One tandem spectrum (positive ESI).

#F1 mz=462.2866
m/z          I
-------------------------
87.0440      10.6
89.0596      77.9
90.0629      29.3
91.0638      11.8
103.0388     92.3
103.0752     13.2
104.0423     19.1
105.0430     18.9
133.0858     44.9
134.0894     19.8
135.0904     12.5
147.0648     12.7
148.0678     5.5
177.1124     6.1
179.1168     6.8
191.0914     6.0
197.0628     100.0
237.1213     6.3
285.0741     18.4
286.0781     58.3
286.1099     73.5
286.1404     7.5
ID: Fragments with one fitting formula: 133.0858 C6H13O3+, 103.0388 C4H7O3+, 89.0596 C4H9O2+. Possible markers: 133.0858 (polyethylene glycol unit), 89.0596 (polyethylene glycol unit). tR 9.6 min.

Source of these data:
Source: Homo sapiens
This injection: material: urine; method: LC-MS/MS positive, data-dependent MS2 setting IE2; treatment: nonsmokers
Project: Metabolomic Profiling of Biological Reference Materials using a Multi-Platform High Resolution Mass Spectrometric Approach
Keywords: Metabolomics, Biofluid
Repository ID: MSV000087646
